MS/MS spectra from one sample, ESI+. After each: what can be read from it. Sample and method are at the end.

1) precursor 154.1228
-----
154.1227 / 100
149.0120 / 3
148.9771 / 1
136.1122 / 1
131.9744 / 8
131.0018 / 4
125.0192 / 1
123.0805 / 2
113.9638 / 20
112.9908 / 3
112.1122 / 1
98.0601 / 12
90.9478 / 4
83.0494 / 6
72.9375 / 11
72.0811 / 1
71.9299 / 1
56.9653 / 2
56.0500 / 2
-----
Ion C9H16NO+, likely [M+H]+ of C9H15NO; structure open. RT = 1.3 min

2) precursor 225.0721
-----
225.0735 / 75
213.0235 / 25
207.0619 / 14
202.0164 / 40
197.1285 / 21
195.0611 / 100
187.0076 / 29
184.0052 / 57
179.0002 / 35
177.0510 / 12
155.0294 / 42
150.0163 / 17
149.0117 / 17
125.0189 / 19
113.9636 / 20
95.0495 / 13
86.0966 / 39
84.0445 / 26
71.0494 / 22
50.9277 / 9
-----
Neutral losses: H2O to 207.0619, CH2O to 195.0611. By mass alone: 95.0495 C6H7O+, 71.0494 C4H7O+. No confident formula. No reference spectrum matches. RT = 1.3 min

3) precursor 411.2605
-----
234.1753 / 6
213.1232 / 100 = C10H17N2O3+
116.0707 / 18 = C5H10NO2+
84.0809 / 7 = C5H10N+
82.9290 / 5
72.0810 / 12 = C4H10N+
70.0655 / 47 = C4H8N+
-----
[M+H]+ of C20H34N4O5; probably CC(C)C(N)C(=O)NC(C(=O)N1CCCC1C(=O)N1CCCC1C(=O)O)C(C)C or a near isomer. Class: Polypeptides. RT = 1.4 min.
Candidates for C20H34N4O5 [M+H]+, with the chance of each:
  CC(C)C(N)C(=O)NC(C(=O)N1CCCC1C(=O)N1CCCC1C(=O)O)C(C)C 0.74
  something else 0.26

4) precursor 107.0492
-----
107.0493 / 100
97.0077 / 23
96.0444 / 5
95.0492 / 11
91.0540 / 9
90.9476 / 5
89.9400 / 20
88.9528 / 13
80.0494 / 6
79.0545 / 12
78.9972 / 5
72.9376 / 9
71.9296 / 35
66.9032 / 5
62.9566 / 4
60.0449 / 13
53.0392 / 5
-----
Ion formula probably C7H7O+. RT = 1.4 min

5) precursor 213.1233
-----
213.1243 / 28 = C10H17N2O3+ (precursor)
168.0497 / 4
116.0706 / 28 = C5H10NO2+ loss of C5H7NO
89.0307 / 3
84.9598 / 11
70.0655 / 100 = C4H8N+
-----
[M+H]+ of C10H16N2O3; a weak lead is Pro-Pro, O=C(O)C1CCCN1C(=O)C1CCCN1 or something close to it. Class: Carboxylic acids and derivatives. RT = 1.5 min.
Candidates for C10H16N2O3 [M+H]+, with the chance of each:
  Pro-Pro, O=C(O)C1CCCN1C(=O)C1CCCN1 0.60
  something else 0.40

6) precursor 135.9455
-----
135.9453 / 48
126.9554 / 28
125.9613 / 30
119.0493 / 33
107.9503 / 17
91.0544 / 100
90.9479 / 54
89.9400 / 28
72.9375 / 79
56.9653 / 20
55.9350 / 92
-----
Reads as inorganic or metal-containing ion. RT = 1.7 min

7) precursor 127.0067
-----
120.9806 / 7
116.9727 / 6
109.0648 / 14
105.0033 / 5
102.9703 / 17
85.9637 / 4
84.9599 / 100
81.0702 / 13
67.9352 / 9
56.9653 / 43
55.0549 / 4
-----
Reads as inorganic or metal-containing ion. RT = 1.3 min

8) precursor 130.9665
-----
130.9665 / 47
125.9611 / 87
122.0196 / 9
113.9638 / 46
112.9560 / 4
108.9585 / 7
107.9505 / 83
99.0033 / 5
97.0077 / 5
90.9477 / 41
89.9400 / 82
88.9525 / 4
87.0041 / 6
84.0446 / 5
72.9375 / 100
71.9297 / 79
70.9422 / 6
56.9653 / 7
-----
Reads as inorganic or metal-containing ion. RT = 1.6 min

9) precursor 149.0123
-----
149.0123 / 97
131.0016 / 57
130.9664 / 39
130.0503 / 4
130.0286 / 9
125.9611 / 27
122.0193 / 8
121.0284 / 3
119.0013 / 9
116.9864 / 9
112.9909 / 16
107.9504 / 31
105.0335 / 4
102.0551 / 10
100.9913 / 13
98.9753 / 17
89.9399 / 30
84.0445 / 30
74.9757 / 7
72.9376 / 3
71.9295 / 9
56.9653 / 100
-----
Neutral losses: H2O to 131.0016, 2 H2O to 112.9909, C3H9N to 89.9399. By mass alone: 84.0445 C4H6NO+. Commonly read as 84.0445 (glutamate or glutamine fragment), though other structures fit. No confident formula. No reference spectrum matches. RT = 1.3 min

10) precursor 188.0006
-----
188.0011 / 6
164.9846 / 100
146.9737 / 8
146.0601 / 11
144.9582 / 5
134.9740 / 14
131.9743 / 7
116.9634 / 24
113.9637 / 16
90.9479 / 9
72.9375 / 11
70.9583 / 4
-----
Reads as inorganic or metal-containing ion. RT = 1.3 min

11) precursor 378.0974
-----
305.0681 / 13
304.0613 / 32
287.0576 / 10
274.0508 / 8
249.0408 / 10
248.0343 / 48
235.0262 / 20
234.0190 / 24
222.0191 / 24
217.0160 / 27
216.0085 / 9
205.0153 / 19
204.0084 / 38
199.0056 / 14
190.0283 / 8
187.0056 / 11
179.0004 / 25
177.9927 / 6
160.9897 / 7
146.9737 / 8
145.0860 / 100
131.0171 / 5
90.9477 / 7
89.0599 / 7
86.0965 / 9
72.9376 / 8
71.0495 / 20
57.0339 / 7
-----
By mass alone: 145.0860 C7H13O3+, 89.0599 C4H9O2+, 86.0965 C5H12N+, 71.0495 C4H7O+, 57.0339 C3H5O+. No confident formula. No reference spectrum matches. RT = 1.3 min

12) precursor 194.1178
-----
194.1177 / 100 = C11H16NO2+ (precursor)
188.9251 / 4
177.0503 / 6
169.0450 / 7
135.0441 / 77 = C8H7O2+ loss of C3H9N
131.0012 / 3
107.0494 / 5 = C7H7O+ loss of C4H9NO
84.9599 / 5
71.0495 / 12 = C4H7O+
58.0657 / 17 = C3H8N+
-----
[M]+ of C11H16NO2; best candidate, uncertain: (4-carboxyphenyl)methyl-trimethylazanium, C[N+](C)(C)Cc1ccc(C(=O)O)cc1. RT = 1.3 min.
Candidates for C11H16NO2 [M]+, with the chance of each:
  (4-carboxyphenyl)methyl-trimethylazanium, C[N+](C)(C)Cc1ccc(C(=O)O)cc1 0.55
  (3-carboxyphenyl)methyl-trimethylazanium, C[N+](C)(C)Cc1cccc(C(=O)O)c1 0.06
  something else 0.39

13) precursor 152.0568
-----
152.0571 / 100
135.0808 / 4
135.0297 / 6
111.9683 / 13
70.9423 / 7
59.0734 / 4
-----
Ion formula probably C5H6N5O+. A better scan would help confirm this. RT = 1.5 min

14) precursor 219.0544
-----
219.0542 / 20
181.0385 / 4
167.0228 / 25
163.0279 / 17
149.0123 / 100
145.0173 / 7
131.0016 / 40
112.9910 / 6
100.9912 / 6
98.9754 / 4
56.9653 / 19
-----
Reads as calcium adduct ion (CaC7H15O5+). RT = 1.3 min

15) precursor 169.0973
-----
169.0974 / 100 = C8H13N2O2+ (precursor)
146.0550 / 37
141.1025 / 9 = C7H13N2O+ loss of CO
137.0496 / 9
136.1370 / 6
109.0649 / 8 = C7H9O+ loss of CH4N2O
107.8594 / 6
98.0603 / 18 = C5H8NO+ loss of C3H5NO
93.1228 / 7
89.9277 / 7
84.9599 / 10
74.9791 / 5
72.0448 / 7 = C3H6NO+ loss of C5H7NO
70.0655 / 67 = C4H8N+ loss of C4H5NO2
56.9655 / 6
-----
Ion C8H13N2O2+, likely [M+H]+ of C8H12N2O2; structure open. A better scan would help confirm this. RT = 1.6 min

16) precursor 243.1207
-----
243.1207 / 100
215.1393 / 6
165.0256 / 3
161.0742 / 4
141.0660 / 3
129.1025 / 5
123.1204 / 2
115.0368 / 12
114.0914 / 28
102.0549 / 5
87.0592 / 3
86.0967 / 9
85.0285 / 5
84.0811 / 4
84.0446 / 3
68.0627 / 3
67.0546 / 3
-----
By mass alone: 114.0914 C6H12NO+, 86.0967 C5H12N+, 84.0811 C5H10N+, 84.0446 C4H6NO+, 67.0546 C5H7+. Commonly read as 86.0967 (leucine or isoleucine immonium), though other structures fit. No confident formula. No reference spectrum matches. RT = 1.3 min

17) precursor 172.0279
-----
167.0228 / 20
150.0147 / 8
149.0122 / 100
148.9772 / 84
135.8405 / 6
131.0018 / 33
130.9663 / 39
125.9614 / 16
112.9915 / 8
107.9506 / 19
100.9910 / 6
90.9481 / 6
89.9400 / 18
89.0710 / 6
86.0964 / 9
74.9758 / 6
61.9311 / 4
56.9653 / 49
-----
Reads as inorganic or metal-containing ion. RT = 1.3 min

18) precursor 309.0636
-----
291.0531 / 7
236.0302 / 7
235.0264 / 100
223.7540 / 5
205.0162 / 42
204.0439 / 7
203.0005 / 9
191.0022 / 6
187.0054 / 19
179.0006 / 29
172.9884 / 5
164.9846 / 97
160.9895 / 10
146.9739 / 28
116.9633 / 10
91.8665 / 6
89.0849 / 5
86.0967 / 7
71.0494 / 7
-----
Ranked ion formulas (unconfirmed): C13H14N2O5P+ 0.81. Top candidate: [M+H]+ of C13H13N2O5P. Assuming C13H14N2O5P+: fragment formulas: 291.0531 C13H12N2O4P+, 235.0264 C10H8N2O3P+, 71.0494 C4H7O+. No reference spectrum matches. RT = 1.3 min

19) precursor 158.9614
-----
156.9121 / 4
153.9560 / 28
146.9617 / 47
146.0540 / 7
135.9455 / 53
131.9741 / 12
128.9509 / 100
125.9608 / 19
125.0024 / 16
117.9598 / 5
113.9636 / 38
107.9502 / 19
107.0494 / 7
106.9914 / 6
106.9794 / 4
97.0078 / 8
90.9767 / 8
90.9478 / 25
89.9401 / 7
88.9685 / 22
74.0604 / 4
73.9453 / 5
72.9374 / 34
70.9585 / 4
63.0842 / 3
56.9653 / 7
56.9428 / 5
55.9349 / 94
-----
Reads as inorganic or metal-containing ion. RT = 1.4 min

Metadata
Sample origin: Pseudomonas psychrophila
Mass spectrometer: Q Exactive
Preparation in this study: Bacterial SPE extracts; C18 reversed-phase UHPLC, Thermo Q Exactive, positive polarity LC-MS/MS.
Method: C18 RP, positive, Q Exactive
Title: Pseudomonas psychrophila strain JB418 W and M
Tags: bacteria, cheese culture
